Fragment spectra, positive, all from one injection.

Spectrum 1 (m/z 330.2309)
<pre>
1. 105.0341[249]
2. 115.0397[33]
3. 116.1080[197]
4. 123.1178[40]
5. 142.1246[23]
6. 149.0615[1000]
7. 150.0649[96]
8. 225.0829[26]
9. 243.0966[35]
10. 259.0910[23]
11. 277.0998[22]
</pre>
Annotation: Tentative composition C16H30N3O4+. The selected precursor is its M+2 isotope peak. Retention 174 s.

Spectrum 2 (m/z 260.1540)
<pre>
1. 105.0359[33]
2. 109.1028[51] = C8H13+
3. 123.0825[77] = C8H11O+
4. 151.1139[76] = C10H15O+
5. 160.0639[556]
6. 161.0672[45]
7. 172.0641[496]
8. 173.0698[145]
9. 186.0791[53]
10. 188.0595[81]
11. 189.0673[274]
12. 209.1548[42]
13. 242.1434[78]
14. 260.1537[1000] = precursor
</pre>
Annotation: [M+H]+ of C13H17N5O; best candidate, uncertain: 1,N6-Hydroxy-epoxyoctenal-adenine, CCCCCC(O)c1cnc2c3[nH]cnc3ncn12. Retention 201 s.
Candidates for C13H17N5O [M+H]+, with the chance of each: 1,N6-Hydroxy-epoxyoctenal-adenine, CCCCCC(O)c1cnc2c3[nH]cnc3ncn12, p=70% | something else, p=30%

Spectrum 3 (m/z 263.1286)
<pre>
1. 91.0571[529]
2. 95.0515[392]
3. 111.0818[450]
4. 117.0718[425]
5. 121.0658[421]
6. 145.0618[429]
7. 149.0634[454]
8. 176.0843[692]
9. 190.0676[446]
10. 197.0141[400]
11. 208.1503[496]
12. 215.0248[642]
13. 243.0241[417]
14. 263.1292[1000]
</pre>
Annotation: Tentative composition C15H19O4+. Retention 215 s.

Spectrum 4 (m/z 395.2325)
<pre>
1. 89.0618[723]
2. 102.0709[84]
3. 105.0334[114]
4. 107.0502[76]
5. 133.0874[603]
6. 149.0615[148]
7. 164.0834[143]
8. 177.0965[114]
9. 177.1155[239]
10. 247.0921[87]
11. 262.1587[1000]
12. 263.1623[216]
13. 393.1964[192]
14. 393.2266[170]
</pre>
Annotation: Fragments with one fitting formula: 89.0618 C4H9O2+. Often a marker: 89.0618 (polyethylene glycol unit); isomers are possible. No confident formula. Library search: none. Retention 219 s.

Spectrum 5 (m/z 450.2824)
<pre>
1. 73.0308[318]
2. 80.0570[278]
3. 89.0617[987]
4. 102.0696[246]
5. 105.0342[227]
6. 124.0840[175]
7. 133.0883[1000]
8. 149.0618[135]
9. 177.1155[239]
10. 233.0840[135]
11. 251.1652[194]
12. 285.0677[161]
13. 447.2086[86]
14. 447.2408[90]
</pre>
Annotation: Fragments with one fitting formula: 89.0617 C4H9O2+. Often a marker: 89.0617 (polyethylene glycol unit); isomers are possible. No confident formula. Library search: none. Retention 229 s.

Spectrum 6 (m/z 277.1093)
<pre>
1. 91.0575[38]
2. 105.0369[48]
3. 105.0720[64]
4. 107.0509[228] = C7H7O+
5. 107.0852[29] = C8H11+
6. 133.0665[127] = C9H9O+
7. 147.0847[31]
8. 149.0646[37]
9. 160.1158[31]
10. 161.0975[43] = C11H13O+
11. 163.0303[25]
12. 187.1160[26]
13. 215.0267[37]
14. 277.1092[1000] = precursor
</pre>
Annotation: Tentative composition C15H17O5+. A better scan would help confirm this. Retention 235 s.

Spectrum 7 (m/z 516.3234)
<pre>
1. 73.0306[156]
2. 80.0559[181]
3. 89.0617[996] = C4H9O2+
4. 102.0703[454]
5. 107.0489[121] = C7H7O+
6. 124.0828[128]
7. 133.0890[1000]
8. 146.0964[139] = C10H12N+
9. 155.1042[135]
10. 177.1153[460]
11. 233.0818[100] = C13H13O4+
12. 305.1393[864]
13. 306.1443[105]
14. 307.1553[137]
</pre>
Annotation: Tentative composition C26H46NO9+. A better scan would help confirm this. Retention 237 s.

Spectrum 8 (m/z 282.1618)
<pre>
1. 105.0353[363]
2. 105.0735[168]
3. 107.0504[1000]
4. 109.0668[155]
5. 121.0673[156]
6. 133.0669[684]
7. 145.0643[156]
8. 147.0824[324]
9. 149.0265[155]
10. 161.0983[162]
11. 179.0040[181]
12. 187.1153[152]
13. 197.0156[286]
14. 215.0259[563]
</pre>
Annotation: Fragments with one fitting formula: 109.0668 C7H9O+. No confident formula. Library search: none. Retention 238 s.

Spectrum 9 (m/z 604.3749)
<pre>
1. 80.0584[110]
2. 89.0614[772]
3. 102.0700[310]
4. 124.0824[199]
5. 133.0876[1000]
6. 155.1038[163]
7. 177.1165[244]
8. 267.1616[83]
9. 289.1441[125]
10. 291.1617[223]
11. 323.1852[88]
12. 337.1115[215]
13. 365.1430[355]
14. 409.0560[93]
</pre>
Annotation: Fragments with one fitting formula: 89.0614 C4H9O2+. Often a marker: 89.0614 (polyethylene glycol unit); isomers are possible. No confident formula. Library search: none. Retention 246 s.

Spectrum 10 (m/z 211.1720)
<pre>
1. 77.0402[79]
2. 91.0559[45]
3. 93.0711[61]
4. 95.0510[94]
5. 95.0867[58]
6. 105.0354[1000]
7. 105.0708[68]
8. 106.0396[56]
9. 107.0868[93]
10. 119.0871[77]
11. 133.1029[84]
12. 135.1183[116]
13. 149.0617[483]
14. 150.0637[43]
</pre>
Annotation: Composition C13H23O2+; not identified further. Some main peaks are unassigned, so the spectrum may be mixed. Retention 264 s.

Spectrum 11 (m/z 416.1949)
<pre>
1. 99.0437[54] = C5H7O2+
2. 101.0245[23]
3. 105.0351[157] = C7H5O+
4. 109.1045[25]
5. 133.1010[28]
6. 145.0506[72] = C6H9O4+
7. 149.0317[26]
8. 149.0613[1000] = C9H9O2+
9. 150.0643[140]
10. 167.0712[32]
11. 193.0871[32]
12. 215.0267[32]
13. 233.0804[29]
14. 233.1035[35]
</pre>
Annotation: Tentative composition C19H30NO9+. Retention 270 s.
Candidates for C19H26O9 [M+NH4]+, with the chance of each: O=C(O)CCC(=O)OCCOCCOCCOCCOC(=O)c1ccccc1 (in silico), p=17% | something else, p=83%

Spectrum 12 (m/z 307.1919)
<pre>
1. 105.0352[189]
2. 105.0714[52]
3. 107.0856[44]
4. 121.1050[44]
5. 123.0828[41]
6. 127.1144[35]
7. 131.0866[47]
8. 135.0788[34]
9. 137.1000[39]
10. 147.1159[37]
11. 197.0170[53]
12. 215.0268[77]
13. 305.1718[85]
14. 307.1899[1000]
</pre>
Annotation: Tentative composition C18H27O4+. A better scan would help confirm this. Retention 271 s.

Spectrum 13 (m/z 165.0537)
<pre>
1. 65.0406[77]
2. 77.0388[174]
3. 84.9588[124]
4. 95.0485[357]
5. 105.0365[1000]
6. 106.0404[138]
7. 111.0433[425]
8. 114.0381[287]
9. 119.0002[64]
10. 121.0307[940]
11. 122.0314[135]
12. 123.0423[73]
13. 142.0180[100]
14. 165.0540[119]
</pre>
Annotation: Composition C9H9O3+; not identified further. A better scan would help confirm this. Some main peaks are unassigned, so the spectrum may be mixed. Retention 315 s.

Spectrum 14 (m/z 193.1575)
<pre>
1. 91.0525[182] = C7H7+
2. 93.0697[385] = C7H9+
3. 95.0492[127] = C6H7O+ (loss of C7H14)
4. 95.0857[114] = C7H11+ (loss of C6H10O)
5. 105.0442[153]
6. 105.0678[175]
7. 107.0479[144] = C7H7O+ (loss of C6H14)
8. 107.0856[537] = C8H11+ (loss of C5H10O)
9. 119.0849[219] = C9H11+ (loss of C4H10O)
10. 131.0847[66] = C10H11+ (loss of C3H10O)
11. 133.1007[150] = C10H13+ (loss of C3H8O)
12. 135.0432[251]
13. 135.1163[1000] = C10H15+ (loss of C3H6O)
14. 136.1187[123]
</pre>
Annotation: Tentative composition C13H21O+. A better scan would help confirm this. Retention 318 s.

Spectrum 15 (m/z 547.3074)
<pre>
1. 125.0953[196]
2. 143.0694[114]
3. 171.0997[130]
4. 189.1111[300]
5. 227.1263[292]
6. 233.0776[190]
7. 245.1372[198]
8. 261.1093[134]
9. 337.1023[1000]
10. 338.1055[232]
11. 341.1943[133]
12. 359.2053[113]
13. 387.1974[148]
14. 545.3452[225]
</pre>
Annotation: No confident formula. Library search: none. Retention 321 s.

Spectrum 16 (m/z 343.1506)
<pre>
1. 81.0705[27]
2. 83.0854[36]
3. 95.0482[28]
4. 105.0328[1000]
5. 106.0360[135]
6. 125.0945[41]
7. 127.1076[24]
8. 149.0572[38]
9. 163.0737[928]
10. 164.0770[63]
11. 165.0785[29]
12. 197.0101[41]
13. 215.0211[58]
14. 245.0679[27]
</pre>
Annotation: Tentative composition C20H23O5+. A better scan would help confirm this. Some main peaks are unassigned, so the spectrum may be mixed. Retention 324 s.

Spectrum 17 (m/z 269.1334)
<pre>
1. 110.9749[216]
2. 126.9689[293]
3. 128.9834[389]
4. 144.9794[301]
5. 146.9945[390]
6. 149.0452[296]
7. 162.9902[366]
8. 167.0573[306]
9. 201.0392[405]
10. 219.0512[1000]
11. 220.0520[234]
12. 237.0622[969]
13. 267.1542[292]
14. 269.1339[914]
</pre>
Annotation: Tentative composition C12H22NaO5+. This ion alone may not settle the call. Some main peaks are unassigned, so the spectrum may be mixed. Retention 325 s.

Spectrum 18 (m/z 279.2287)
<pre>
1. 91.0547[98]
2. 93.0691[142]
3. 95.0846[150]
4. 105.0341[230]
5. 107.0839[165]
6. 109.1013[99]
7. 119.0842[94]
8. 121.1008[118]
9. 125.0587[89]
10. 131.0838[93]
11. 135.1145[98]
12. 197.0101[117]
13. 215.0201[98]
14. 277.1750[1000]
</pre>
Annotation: Tentative composition C18H31O2+. A better scan would help confirm this. Some main peaks are unassigned, so the spectrum may be mixed. Retention 328 s.

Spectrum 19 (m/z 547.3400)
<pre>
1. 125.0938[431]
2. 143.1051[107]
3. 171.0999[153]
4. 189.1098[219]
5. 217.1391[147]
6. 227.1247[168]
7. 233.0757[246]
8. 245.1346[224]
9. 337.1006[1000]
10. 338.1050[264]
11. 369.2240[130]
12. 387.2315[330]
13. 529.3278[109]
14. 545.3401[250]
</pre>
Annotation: Mass differences fit H2O to 529.3278. No confident formula. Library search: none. Retention 338 s.

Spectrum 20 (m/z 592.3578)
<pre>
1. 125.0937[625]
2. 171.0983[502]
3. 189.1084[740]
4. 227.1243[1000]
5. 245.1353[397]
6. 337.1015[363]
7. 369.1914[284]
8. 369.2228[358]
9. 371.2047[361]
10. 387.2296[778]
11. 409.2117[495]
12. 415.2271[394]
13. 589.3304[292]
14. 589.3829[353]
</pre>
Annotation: No confident formula. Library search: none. Retention 345 s.

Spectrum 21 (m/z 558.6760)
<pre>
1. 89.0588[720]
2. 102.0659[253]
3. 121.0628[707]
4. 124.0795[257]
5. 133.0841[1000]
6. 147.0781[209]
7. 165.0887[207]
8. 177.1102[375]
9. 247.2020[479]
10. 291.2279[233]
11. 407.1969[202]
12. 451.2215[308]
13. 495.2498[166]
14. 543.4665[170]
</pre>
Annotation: Fragments with one fitting formula: 89.0588 C4H9O2+. Often a marker: 89.0588 (polyethylene glycol unit); isomers are possible. No confident formula. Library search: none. Retention 415 s.

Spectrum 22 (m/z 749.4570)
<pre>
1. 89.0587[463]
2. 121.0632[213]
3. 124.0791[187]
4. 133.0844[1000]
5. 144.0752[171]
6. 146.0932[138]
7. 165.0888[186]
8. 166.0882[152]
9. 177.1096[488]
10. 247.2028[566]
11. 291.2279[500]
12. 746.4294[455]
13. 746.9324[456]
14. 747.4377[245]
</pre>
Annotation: Fragments with one fitting formula: 144.0752 C5H10N3O2+, 89.0587 C4H9O2+. Often a marker: 89.0587 (polyethylene glycol unit); isomers are possible. No confident formula. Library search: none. Retention 415 s.

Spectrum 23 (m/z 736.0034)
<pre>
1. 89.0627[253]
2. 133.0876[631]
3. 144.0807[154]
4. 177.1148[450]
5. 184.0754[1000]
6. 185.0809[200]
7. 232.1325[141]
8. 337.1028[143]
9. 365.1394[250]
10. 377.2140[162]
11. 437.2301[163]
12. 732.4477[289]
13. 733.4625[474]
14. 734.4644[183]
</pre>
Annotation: No confident formula. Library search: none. Retention 501 s.

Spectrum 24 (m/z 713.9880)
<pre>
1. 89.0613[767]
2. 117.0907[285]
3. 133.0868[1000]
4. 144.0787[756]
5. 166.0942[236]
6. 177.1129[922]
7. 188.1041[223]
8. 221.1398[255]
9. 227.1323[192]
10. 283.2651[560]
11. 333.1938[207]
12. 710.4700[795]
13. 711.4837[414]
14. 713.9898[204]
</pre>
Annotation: Fragments with one fitting formula: 89.0613 C4H9O2+. Often a marker: 89.0613 (polyethylene glycol unit); isomers are possible. No confident formula. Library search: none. Retention 501 s.

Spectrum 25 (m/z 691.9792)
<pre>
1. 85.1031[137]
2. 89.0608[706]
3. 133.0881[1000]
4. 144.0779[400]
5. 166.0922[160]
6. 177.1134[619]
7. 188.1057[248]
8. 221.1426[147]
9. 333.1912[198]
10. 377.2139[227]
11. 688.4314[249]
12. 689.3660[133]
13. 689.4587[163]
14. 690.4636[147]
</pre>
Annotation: Fragments with one fitting formula: 89.0608 C4H9O2+, 85.1031 C6H13+. Often a marker: 89.0608 (polyethylene glycol unit); isomers are possible. No confident formula. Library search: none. Retention 502 s.

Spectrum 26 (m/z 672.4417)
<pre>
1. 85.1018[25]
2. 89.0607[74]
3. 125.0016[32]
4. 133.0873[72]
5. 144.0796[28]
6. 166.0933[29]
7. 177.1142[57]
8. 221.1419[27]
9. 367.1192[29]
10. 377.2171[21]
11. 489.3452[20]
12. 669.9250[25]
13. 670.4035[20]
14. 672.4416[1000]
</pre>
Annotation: Fragments with one fitting formula: 89.0607 C4H9O2+, 85.1018 C6H13+. Often a marker: 89.0607 (polyethylene glycol unit); isomers are possible. No confident formula. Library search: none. Retention 504 s.

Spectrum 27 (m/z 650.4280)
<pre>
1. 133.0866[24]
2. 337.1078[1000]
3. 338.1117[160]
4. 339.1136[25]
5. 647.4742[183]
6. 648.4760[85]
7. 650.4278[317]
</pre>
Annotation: Ranked ion formulas (unconfirmed): C36H60NO9+ (66% of fragment height). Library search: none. Retention 506 s.

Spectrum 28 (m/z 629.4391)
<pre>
1. 97.0686[102]
2. 99.0816[103] = C6H11O+
3. 115.0760[1000] = C6H11O2+
4. 116.0797[129]
5. 149.0586[103]
6. 156.0949[99]
7. 173.1184[89] = C9H17O3+
8. 185.1159[95]
9. 311.1822[103]
10. 387.2387[208]
11. 445.2801[167]
12. 621.4161[102]
13. 626.3716[183]
14. 627.4457[181]
</pre>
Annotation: Tentative composition C36H62NaO7+. A better scan would help confirm this. Retention 523 s.

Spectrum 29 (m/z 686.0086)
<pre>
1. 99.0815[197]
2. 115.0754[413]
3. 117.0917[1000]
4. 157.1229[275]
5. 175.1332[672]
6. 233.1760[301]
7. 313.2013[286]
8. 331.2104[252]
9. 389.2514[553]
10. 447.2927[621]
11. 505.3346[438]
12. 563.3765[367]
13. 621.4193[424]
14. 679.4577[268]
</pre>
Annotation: No confident formula. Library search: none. Retention 544 s.

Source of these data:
Organism: Homo sapiens
Acquired on: maXis
Preparation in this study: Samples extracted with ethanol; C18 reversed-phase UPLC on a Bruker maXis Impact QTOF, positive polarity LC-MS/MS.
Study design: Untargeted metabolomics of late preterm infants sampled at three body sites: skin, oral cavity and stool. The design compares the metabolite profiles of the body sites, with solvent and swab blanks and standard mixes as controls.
Material: oral cavity swab
Method: C18 RP-UPLC maXis Impact positive mode
Clinical group: healthy late preterm infant
Tags: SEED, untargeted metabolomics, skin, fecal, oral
